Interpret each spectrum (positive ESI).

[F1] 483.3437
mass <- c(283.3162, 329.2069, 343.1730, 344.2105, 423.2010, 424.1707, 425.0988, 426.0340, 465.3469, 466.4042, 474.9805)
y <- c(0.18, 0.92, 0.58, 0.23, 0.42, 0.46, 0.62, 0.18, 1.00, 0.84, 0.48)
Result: Best ion formula, uncertain: C29H48NaO4+. Another ion of the same compound would help confirm this. It comes off at 30.9 min.

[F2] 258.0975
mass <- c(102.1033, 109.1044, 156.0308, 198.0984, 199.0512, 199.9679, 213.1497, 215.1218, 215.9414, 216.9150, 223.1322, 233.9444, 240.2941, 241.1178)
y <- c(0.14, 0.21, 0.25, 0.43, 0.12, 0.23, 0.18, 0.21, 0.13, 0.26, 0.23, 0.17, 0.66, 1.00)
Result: Small ions: 102.1033 C4H12N3+. Formula: undetermined. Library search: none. It comes off at 11.5 min.

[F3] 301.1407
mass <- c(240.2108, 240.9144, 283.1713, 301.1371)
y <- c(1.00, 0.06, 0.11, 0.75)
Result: Composition C16H22NaO4+; not identified further. Another ion of the same compound would help confirm this. It comes off at 5.0 min.

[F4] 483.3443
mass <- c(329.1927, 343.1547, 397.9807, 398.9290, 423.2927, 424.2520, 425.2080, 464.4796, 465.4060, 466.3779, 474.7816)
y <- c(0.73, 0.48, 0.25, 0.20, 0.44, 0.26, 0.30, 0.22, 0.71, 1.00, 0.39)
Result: Composition C29H48NaO4+; not identified further. Another ion of the same compound would help confirm this. It comes off at 17.0 min.

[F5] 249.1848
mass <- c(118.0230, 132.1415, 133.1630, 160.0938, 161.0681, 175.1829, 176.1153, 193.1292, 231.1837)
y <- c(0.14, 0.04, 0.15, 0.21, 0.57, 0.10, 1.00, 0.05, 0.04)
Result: Composition C16H25O2+; not identified further. A better scan would help confirm this. Much of the strong signal is not assigned to this ion. It comes off at 5.9 min.

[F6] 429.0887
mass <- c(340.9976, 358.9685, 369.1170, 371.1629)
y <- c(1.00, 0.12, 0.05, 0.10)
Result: Reads as siloxane background ion. A better scan would help confirm this. (p = 0.93). It comes off at 16.6 min.

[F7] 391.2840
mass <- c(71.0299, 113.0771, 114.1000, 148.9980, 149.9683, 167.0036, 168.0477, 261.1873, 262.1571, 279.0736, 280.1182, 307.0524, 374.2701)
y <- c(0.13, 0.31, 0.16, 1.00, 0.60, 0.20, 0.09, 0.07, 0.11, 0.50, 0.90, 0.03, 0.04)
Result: Best ion formula, uncertain: C24H39O4+. A better scan would help confirm this. Much of the strong signal is not assigned to this ion. It comes off at 15.4 min.

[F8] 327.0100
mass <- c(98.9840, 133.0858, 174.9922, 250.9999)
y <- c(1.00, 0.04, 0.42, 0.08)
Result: Best ion formula, uncertain: C9H19Cl3O4P+. (p = 0.80). It comes off at 4.0 min.
Structure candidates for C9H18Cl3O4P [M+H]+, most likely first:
  Tris(2-chloropropyl) phosphate, CC(Cl)COP(=O)(OCC(C)Cl)OCC(C)Cl (39%)
  Tris(1-chloro-2-propyl)phosphate, CC(CCl)OP(=O)(OC(C)CCl)OC(C)CCl (17%)
  bis(1-chloropropan-2-yl) 2-chloropropyl phosphate, CC(Cl)COP(=O)(OC(C)CCl)OC(C)CCl (6%)
  1-chloropropan-2-yl bis(2-chloropropyl) phosphate, CC(Cl)COP(=O)(OCC(C)Cl)OC(C)CCl (4%)
  Tris(3-chloropropyl) phosphate, O=P(OCCCCl)(OCCCCl)OCCCCl (4%)
  something else (30%)

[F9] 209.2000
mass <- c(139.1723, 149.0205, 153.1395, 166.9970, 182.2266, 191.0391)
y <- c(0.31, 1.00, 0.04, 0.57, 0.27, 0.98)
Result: Reads as siloxane background ion. A better scan would help confirm this. (p = 0.93). It comes off at 15.1 min.

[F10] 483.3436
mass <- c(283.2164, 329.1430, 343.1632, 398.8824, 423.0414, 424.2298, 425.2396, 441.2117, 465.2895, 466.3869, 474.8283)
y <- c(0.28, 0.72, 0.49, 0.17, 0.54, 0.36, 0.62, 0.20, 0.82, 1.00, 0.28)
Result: Best ion formula, uncertain: C29H48NaO4+. Another ion of the same compound would help confirm this. It comes off at 30.2 min.

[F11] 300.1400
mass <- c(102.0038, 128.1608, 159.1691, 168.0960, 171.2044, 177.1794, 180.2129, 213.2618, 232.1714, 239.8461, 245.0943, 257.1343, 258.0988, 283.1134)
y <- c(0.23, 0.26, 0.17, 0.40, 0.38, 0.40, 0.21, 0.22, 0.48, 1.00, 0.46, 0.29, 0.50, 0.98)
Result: Mass differences fit NH3 to 283.1134, HNCO to 257.1343, C5H8O4 to 168.0960. Formula: undetermined. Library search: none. It comes off at 26.1 min.

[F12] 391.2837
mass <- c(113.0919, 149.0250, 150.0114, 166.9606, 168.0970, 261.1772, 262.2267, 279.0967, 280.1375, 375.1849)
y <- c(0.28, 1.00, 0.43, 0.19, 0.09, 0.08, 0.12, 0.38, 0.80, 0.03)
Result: Best ion formula, uncertain: C24H39O4+. Much of the strong signal is not assigned to this ion. It comes off at 27.3 min.

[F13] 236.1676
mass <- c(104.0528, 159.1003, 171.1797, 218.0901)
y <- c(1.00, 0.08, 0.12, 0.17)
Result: Ranked ion formulas (unconfirmed): C11H26NO2S+ 0.11. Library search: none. It comes off at 0.8 min.

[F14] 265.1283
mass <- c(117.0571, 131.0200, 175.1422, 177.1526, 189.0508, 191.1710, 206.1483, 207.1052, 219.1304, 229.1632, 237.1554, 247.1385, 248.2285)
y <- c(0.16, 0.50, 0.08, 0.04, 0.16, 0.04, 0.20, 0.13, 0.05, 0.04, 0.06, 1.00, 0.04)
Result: Composition C11H21O7+; not identified further. Another ion of the same compound would help confirm this. Much of the strong signal is not assigned to this ion. It comes off at 2.4 min.

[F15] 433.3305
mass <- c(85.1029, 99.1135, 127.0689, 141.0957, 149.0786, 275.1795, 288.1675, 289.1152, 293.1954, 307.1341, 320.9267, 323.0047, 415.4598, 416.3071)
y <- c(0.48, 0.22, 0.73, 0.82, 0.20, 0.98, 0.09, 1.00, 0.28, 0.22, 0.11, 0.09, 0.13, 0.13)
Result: Mass differences fit NH3 to 416.3071. Small ions: 85.1029 C6H13+. Formula: undetermined. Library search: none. It comes off at 27.5 min.

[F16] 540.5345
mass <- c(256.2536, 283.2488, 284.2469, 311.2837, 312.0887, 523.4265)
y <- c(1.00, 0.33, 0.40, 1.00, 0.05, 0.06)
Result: Composition C34H70NO3+; not identified further. A better scan would help confirm this. It comes off at 23.5 min.

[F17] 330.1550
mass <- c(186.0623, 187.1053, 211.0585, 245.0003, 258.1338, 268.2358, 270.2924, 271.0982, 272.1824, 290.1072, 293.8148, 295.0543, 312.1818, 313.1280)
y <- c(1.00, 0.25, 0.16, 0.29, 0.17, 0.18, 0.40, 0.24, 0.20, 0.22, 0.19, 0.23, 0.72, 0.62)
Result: Mass differences fit NH3 to 313.1280. Formula: undetermined. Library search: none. It comes off at 1.5 min.

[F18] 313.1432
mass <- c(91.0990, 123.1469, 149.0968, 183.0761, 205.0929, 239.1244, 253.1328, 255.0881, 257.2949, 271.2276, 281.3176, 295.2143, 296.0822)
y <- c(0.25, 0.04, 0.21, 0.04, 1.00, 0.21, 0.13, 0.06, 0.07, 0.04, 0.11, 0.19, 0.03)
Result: Best ion formula, uncertain: C19H21O4+. A better scan would help confirm this. Much of the strong signal is not assigned to this ion. It comes off at 5.7 min.

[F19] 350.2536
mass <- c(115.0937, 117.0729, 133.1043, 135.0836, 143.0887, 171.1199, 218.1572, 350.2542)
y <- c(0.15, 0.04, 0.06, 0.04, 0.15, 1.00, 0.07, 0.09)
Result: Ranked ion formulas (unconfirmed): C21H36NOS+ 0.34. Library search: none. It comes off at 5.7 min.

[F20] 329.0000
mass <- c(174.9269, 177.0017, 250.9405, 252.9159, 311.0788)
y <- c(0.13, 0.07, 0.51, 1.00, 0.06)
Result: Composition C10H14KN2O4S2+; not identified further. A better scan would help confirm this. Much of the strong signal is not assigned to this ion. It comes off at 3.8 min.

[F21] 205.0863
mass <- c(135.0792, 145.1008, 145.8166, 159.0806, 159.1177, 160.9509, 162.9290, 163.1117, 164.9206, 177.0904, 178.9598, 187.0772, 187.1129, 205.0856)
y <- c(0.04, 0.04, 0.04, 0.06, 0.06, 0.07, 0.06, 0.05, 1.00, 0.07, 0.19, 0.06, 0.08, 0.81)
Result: Composition C12H13O3+; not identified further. A better scan would help confirm this. It comes off at 2.8 min.

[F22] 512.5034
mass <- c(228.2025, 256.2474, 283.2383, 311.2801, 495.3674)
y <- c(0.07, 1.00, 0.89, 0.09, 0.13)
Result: Composition C32H66NO3+; not identified further. A better scan would help confirm this. It comes off at 22.2 min.

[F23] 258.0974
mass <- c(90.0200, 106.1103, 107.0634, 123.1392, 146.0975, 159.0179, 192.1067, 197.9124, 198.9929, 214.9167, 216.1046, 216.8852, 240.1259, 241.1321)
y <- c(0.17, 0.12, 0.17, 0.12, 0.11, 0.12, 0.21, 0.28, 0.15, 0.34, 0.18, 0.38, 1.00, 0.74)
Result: Small ions: 146.0975 C10H12N+. Formula: undetermined. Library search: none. It comes off at 5.1 min.

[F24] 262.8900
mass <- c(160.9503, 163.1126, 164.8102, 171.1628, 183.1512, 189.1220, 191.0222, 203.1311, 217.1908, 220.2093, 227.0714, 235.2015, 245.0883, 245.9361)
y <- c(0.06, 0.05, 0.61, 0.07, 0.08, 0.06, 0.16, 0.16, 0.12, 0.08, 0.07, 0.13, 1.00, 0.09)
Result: Reads as inorganic or metal-containing ion. A better scan would help confirm this. (p = 0.78). It comes off at 2.3 min.

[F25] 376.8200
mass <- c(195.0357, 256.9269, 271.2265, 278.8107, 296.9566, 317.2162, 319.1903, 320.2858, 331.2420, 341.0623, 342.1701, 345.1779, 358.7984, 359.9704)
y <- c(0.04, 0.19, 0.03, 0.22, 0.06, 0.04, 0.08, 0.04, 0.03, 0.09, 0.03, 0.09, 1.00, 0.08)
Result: Reads as inorganic or metal-containing ion. A better scan would help confirm this. (p = 0.78). It comes off at 2.3 min.

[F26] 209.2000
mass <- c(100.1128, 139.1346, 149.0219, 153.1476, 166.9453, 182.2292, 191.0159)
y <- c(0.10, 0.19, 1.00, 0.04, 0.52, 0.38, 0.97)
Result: Best ion formula, uncertain: C13H25N2+. A better scan would help confirm this. Much of the strong signal is not assigned to this ion. It comes off at 18.6 min.

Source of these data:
Mass spectrometer: LTQ Velos ETD
Run type: blank
Method: lipidomics LC-MS/MS positive mode
Dataset: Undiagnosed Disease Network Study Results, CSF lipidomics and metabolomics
